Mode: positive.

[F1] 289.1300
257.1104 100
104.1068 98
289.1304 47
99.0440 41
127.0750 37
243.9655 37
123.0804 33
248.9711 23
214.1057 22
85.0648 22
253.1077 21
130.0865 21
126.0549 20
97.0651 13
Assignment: C14H17N4O3+; most likely C14H16N4O3 as [M+H]+. No structure assigned. This scan alone may not settle the call. RT 0.7 min.
Peak assignments: 85.0648 = C5H9O+ | 97.0651 = C6H9O+ | 99.0440 = C5H7O2+ | 126.0549 = C6H8NO2+ | 127.0750 = C7H11O2+ | 130.0865 = C6H12NO2+ | 214.1057 = C8H14N4O3+• | 253.1077 = C14H13N4O+ | 289.1304 = precursor
Ranked candidates for C14H16N4O3 [M+H]+: Piromidic acid, CCn1cc(C(=O)O)c(=O)c2cnc(N3CCCC3)nc21, p=0.25 | other, p=0.75

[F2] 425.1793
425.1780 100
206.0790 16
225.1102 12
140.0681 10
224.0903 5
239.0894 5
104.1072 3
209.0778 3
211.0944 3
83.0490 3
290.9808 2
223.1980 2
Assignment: C19H30NaO9+; most likely C19H30O9 as [M+Na]+. No structure assigned. Another ion of the same compound would help confirm this. RT 0.7 min.
Peak assignments: 83.0490 = C5H7O+ | 209.0778 = C9H14NaO4+ | 211.0944 = C9H16NaO4+ | 225.1102 = C10H18NaO4+ | 239.0894 = C10H16NaO5+ | 425.1780 = precursor

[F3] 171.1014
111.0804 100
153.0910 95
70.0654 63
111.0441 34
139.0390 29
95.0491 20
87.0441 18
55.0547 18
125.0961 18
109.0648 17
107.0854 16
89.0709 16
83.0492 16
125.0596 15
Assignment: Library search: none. Formula: undetermined. Mass differences fit H2O to 153.0910, C2H6O to 125.0596, C2H4O2 to 111.0804, CH2O2 + H2O to 107.0854. Small ions: 107.0854 C8H11+, 87.0441 C4H7O2+, 55.0547 C4H7+. RT 0.7 min.

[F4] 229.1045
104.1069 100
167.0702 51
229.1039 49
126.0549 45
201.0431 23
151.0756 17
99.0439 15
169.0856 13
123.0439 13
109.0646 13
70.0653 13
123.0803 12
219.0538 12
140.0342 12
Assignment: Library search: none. Formula: undetermined. Small ions: 70.0653 C4H8N+. RT 0.6 min.

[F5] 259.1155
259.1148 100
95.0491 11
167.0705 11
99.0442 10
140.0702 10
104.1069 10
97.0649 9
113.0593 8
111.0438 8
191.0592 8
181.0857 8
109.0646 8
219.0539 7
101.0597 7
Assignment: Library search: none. Formula: undetermined. Small ions: 104.1069 C5H14NO+. Possible markers: 104.1069 (choline). RT 0.6 min.

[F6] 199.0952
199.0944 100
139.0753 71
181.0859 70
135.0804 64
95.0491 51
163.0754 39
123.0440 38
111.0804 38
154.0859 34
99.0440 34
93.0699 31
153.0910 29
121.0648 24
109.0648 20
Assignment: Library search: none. Formula: undetermined. Mass differences fit H2O to 181.0859, 2 H2O to 163.0754, C2H4O2 to 139.0753, CH2O2 + H2O to 135.0804. Small ions: 93.0699 C7H9+. RT 0.6 min.

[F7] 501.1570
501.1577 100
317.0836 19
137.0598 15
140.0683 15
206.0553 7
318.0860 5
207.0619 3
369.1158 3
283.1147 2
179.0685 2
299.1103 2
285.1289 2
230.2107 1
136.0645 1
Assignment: Tentatively COc1cc(OC)c(OC2OC(COC3OCC(O)(CO)C3O)C(O)C(O)C2O)c(OC)c1 or a related isomer (C20H30O13, [M+Na]+). Likely class: Organooxygen compounds. RT 0.6 min.
Peak assignments: 137.0598 = C8H9O2+ | 179.0685 = C8H12NaO3+ | 206.0553 = C9H11NaO4+• | 207.0619 = C9H12NaO4+ | 283.1147 = C12H20NaO6+ | 299.1103 = C12H20NaO7+ | 317.0836 = C11H18NaO9+ | 369.1158 = C15H22NaO9+ | 501.1577 = precursor

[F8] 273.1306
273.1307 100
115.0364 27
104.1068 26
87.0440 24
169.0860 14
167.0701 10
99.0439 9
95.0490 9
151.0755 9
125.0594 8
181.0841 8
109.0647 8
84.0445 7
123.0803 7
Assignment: Composition C11H22NaO6+; not identified further. This scan alone may not settle the call. RT 0.7 min.
Peak assignments: 87.0440 = C4H7O2+ | 95.0490 = C6H7O+ | 99.0439 = C5H7O2+ | 109.0647 = C7H9O+ | 115.0364 = C3H8NaO3+ | 125.0594 = C7H9O2+ | 151.0755 = C9H11O2+ | 167.0701 = C9H11O3+ | 169.0860 = C9H13O3+ | 181.0841 = C8H14NaO3+ | 273.1307 = precursor

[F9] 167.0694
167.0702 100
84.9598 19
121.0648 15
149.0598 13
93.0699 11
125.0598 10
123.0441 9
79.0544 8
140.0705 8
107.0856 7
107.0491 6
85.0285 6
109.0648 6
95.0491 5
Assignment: C9H11O3+; most likely C9H10O3 as [M+H]+. No structure assigned. RT 0.6 min.
Peak assignments: 79.0544 = C6H7+ | 85.0285 = C4H5O2+ | 93.0699 = C7H9+ | 95.0491 = C6H7O+ | 107.0491 = C7H7O+ | 109.0648 = C7H9O+ | 121.0648 = C8H9O+ | 123.0441 = C7H7O2+ | 125.0598 = C7H9O2+ | 149.0598 = C9H9O2+ | 167.0702 = precursor
Ranked candidates for C9H10O3 [M+H]+: 3-(4-hydroxyphenyl)propionic acid, O=C(O)CCc1ccc(O)cc1, p=0.13 | Mandelic Acid, Methyl Ester, COC(=O)C(O)c1ccccc1, p=0.03 | other, p=0.84

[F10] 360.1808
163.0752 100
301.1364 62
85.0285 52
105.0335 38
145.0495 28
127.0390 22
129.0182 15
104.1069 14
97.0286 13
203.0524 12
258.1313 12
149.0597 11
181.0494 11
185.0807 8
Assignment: Composition C20H26NO5+; not identified further. This scan alone may not settle the call. RT 0.6 min.
Peak assignments: 85.0285 = C4H5O2+ | 97.0286 = C5H5O2+ | 104.1069 = C5H14NO+ | 105.0335 = C7H5O+ | 127.0390 = C6H7O3+ | 129.0182 = C5H5O4+ | 145.0495 = C6H9O4+ | 149.0597 = C9H9O2+ | 163.0752 = C10H11O2+ | 181.0494 = C9H9O4+ | 185.0807 = C9H13O4+

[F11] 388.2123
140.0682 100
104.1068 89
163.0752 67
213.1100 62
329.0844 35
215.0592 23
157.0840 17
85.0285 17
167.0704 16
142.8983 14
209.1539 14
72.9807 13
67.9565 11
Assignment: Ion formula probably C22H30NO5+. This scan alone may not settle the call. RT 0.6 min.

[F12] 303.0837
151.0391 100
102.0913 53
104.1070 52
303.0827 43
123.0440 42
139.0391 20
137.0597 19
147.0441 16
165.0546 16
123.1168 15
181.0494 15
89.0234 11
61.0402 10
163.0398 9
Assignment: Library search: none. Formula candidates: C11H15N2O8+ 0.27. Small ions: 104.1070 C5H14NO+, 89.0234 C3H5O3+. Possible markers: 104.1070 (choline). RT 0.6 min.

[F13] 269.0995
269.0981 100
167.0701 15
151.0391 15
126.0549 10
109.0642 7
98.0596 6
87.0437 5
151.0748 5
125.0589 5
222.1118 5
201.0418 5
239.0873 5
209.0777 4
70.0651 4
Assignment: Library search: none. Formula: undetermined. Mass differences fit C2H4O2 to 209.0777. Small ions: 87.0437 C4H7O2+, 70.0651 C4H8N+. Possible markers: 70.0651 (proline immonium). RT 0.6 min.

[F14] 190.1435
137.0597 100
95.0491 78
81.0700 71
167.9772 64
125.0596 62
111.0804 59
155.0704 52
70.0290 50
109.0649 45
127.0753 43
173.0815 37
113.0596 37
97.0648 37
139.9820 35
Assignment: Composition C9H20NO3+; not identified further. RT 0.6 min.
Peak assignments: 81.0700 = C6H9+ | 95.0491 = C6H7O+ | 97.0648 = C6H9O+ | 109.0649 = C7H9O+ | 111.0804 = C7H11O+ | 113.0596 = C6H9O2+ | 127.0753 = C7H11O2+

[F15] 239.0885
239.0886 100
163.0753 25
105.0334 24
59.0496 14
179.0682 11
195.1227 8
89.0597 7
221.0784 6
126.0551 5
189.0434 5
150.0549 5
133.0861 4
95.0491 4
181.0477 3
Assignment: Ion formula probably C10H16NaO5+. RT 0.6 min.
Peak assignments: 59.0496 = C3H7O+ | 89.0597 = C4H9O2+ | 95.0491 = C6H7O+ | 105.0334 = C7H5O+ | 133.0861 = C6H13O3+ | 163.0753 = C10H11O2+ | 179.0682 = C8H12NaO3+ | 181.0477 = C7H10NaO4+ | 221.0784 = C10H14NaO4+ | 239.0886 = precursor

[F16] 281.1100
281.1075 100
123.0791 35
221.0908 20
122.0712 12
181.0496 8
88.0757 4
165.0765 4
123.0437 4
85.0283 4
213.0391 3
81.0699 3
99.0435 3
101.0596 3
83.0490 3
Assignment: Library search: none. Formula: undetermined. Small ions: 88.0757 C4H10NO+, 85.0283 C4H5O2+, 81.0699 C6H9+. RT 0.5 min.

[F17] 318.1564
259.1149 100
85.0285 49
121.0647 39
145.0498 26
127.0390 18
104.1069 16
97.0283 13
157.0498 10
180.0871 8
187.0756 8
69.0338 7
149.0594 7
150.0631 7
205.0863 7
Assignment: Composition C14H24NO7+; not identified further. Likely class: Organooxygen compounds. RT 0.6 min.
Peak assignments: 69.0338 = C4H5O+ | 85.0285 = C4H5O2+ | 97.0283 = C5H5O2+ | 121.0647 = C8H9O+ | 127.0390 = C6H7O3+ | 145.0498 = C6H9O4+ | 149.0594 = C9H9O2+ | 157.0498 = C7H9O4+ | 180.0871 = C6H14NO5+ | 187.0756 = C12H11O2+ | 205.0863 = C12H13O3+

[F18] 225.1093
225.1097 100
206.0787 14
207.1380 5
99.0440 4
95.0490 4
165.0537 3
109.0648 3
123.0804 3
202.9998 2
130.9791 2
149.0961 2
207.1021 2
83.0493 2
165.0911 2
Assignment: Ion formula probably C10H18NaO4+. This scan alone may not settle the call. RT 0.7 min.
Peak assignments: 83.0493 = C5H7O+ | 95.0490 = C6H7O+ | 99.0440 = C5H7O2+ | 109.0648 = C7H9O+ | 149.0961 = C10H13O+ | 165.0911 = C10H13O2+ | 225.1097 = precursor

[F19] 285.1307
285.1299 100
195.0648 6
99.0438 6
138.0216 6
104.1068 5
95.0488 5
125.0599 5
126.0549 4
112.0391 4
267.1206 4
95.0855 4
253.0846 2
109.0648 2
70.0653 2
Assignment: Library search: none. Formula: undetermined. Mass differences fit H2O to 267.1206. Small ions: 112.0391 C5H6NO2+, 104.1068 C5H14NO+, 95.0855 C7H11+, 70.0653 C4H8N+. Possible markers: 104.1068 (choline), 70.0653 (proline immonium). RT 0.5 min.

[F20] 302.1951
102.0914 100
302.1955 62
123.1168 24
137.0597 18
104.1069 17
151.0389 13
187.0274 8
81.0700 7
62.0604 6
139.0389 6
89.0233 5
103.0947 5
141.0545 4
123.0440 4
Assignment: [M+H]+ of C15H27NO5; best candidate, uncertain: CC1(C)CC(OC(=O)CCC(=O)O)CC(C)(C)N1CCO. RT 0.7 min.
Peak assignments: 62.0604 = C2H8NO+ | 81.0700 = C6H9+ | 89.0233 = C3H5O3+ | 102.0914 = C5H12NO+ | 104.1069 = C5H14NO+ | 123.1168 = C9H15+ | 137.0597 = C8H9O2+ | 139.0389 = C7H7O3+ | 141.0545 = C7H9O3+ | 151.0389 = C8H7O3+ | 302.1955 = precursor
Ranked candidates for C15H27NO5 [M+H]+: CC1(C)CC(OC(=O)CCC(=O)O)CC(C)(C)N1CCO, p=0.59 | CC1(C)CC(O)CC(C)(C)N1CCOC(=O)CCC(=O)O, p=0.05 | CCON1C(C)(C)CC(OC(=O)CCC(=O)O)CC1(C)C, p=0.04 | CC(O)N1C(C)(C)CC(OC(=O)CCC(=O)O)CC1(C)C, p=0.03 | other, p=0.29

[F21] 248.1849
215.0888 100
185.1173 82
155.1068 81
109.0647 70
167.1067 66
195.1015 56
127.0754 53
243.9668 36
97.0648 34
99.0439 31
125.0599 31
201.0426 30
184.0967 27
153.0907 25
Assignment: Ion formula probably C12H26NO4+. RT 0.7 min.
Peak assignments: 97.0648 = C6H9O+ | 99.0439 = C5H7O2+ | 109.0647 = C7H9O+ | 125.0599 = C7H9O2+ | 127.0754 = C7H11O2+ | 153.0907 = C9H13O2+ | 155.1068 = C9H15O2+ | 167.1067 = C10H15O2+ | 185.1173 = C10H17O3+

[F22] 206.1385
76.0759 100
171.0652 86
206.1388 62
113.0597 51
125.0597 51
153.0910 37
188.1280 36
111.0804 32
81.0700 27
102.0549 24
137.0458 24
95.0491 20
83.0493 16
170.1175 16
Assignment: Likely Dexpanthenol, CC(C)(CO)C(O)C(=O)NCCCO or a close isomer (C9H19NO4, [M+H]+). RT 0.6 min.
Peak assignments: 76.0759 = C3H10NO+ | 81.0700 = C6H9+ | 83.0493 = C5H7O+ | 95.0491 = C6H7O+ | 102.0549 = C4H8NO2+ | 111.0804 = C7H11O+ | 113.0597 = C6H9O2+ | 125.0597 = C7H9O2+ | 153.0910 = C9H13O2+ | 170.1175 = C9H16NO2+ | 188.1280 = C9H18NO3+ | 206.1388 = precursor
Ranked candidates for C9H19NO4 [M+H]+: Dexpanthenol, CC(C)(CO)C(O)C(=O)NCCCO, p=0.49 | 2,4-dihydroxy-N-(3-hydroxypropyl)-2,3-dimethylbutanamide, CC(CO)C(C)(O)C(=O)NCCCO, p=0.04 | CC(C)(CO)C(O)C(=O)OCCCN (in silico), p=0.03 | other, p=0.44

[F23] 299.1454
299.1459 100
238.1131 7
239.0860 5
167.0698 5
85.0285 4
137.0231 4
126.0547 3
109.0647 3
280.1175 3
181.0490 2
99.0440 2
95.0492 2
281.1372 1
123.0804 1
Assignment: C13H24NaO6+; most likely C13H24O6 as [M+Na]+. No structure assigned. This scan alone may not settle the call. RT 0.6 min.
Peak assignments: 85.0285 = C4H5O2+ | 95.0492 = C6H7O+ | 99.0440 = C5H7O2+ | 109.0647 = C7H9O+ | 137.0231 = C7H5O3+ | 281.1372 = C13H22NaO5+ | 299.1459 = precursor

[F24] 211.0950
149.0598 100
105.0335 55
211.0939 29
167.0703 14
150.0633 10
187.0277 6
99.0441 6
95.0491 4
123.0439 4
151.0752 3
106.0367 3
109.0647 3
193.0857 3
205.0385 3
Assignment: Tentatively 2-(2-Hydroxyethoxy)ethyl benzoate, O=C(OCCOCCO)c1ccccc1 or a related isomer (C11H14O4, [M+H]+). Likely class: Benzene and substituted derivatives. RT 0.7 min.
Peak assignments: 95.0491 = C6H7O+ | 99.0441 = C5H7O2+ | 105.0335 = C7H5O+ | 149.0598 = C9H9O2+ | 167.0703 = C9H11O3+ | 211.0939 = precursor
Ranked candidates for C11H14O4 [M+H]+: 2-(2-Hydroxyethoxy)ethyl benzoate, O=C(OCCOCCO)c1ccccc1, p=0.42 | other, p=0.58

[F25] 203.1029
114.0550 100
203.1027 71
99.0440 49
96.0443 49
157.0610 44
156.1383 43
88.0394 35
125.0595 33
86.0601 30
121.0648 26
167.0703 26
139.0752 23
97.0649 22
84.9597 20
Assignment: Ion formula probably C8H15N2O4+. RT 0.6 min.
Peak assignments: 86.0601 = C4H8NO+ | 88.0394 = C3H6NO2+ | 96.0443 = C5H6NO+ | 97.0649 = C6H9O+ | 99.0440 = C5H7O2+ | 114.0550 = C5H8NO2+ | 125.0595 = C7H9O2+ | 157.0610 = C6H9N2O3+ | 203.1027 = precursor

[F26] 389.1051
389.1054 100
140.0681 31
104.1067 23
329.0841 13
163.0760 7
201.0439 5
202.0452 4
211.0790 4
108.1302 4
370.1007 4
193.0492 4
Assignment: Composition C14H22NaO11+; not identified further. Another ion of the same compound would help confirm this. RT 0.5 min.

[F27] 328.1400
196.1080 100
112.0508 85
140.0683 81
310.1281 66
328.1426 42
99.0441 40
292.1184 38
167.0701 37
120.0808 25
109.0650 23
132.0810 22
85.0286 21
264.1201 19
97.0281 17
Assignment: C15H22NO7+; most likely C15H21NO7 as [M+H]+. No structure assigned. This scan alone may not settle the call. RT 0.5 min.
Peak assignments: 85.0286 = C4H5O2+ | 97.0281 = C5H5O2+ | 99.0441 = C5H7O2+ | 109.0650 = C7H9O+ | 120.0808 = C8H10N+ | 132.0810 = C9H10N+ | 167.0701 = C9H11O3+ | 292.1184 = C15H18NO5+ | 310.1281 = C15H20NO6+ | 328.1426 = precursor

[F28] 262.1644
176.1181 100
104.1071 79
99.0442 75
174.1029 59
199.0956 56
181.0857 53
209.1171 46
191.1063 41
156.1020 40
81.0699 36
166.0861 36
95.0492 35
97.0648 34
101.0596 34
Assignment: C12H24NO5+; most likely C12H23NO5 as [M+H]+. No structure assigned. This scan alone may not settle the call. RT 0.6 min.
Peak assignments: 81.0699 = C6H9+ | 95.0492 = C6H7O+ | 97.0648 = C6H9O+ | 99.0442 = C5H7O2+ | 101.0596 = C5H9O2+ | 104.1071 = C5H14NO+ | 156.1020 = C8H14NO2+ | 166.0861 = C9H12NO2+ | 174.1029 = C12H14O+• | 181.0857 = C10H13O3+ | 191.1063 = C12H15O2+ | 199.0956 = C10H15O4+ | 209.1171 = C12H17O3+

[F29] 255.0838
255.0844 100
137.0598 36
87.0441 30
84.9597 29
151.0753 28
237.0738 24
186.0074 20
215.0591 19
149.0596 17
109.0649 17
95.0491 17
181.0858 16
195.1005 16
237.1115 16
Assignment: C10H16NaO6+; most likely C10H16O6 as [M+Na]+. No structure assigned. RT 0.6 min.
Peak assignments: 87.0441 = C4H7O2+ | 95.0491 = C6H7O+ | 109.0649 = C7H9O+ | 137.0598 = C8H9O2+ | 149.0596 = C9H9O2+ | 151.0753 = C9H11O2+ | 181.0858 = C10H13O3+ | 237.0738 = C10H14NaO5+ | 255.0844 = precursor

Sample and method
Species: Homo sapiens
MS platform: Q Exactive
Material: oral cavity swab
Method: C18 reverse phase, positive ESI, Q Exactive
Extract: ethanol-water (9:1)
Time: day 5
Keywords: SEED, untargeted metabolomics, fecal
Accession: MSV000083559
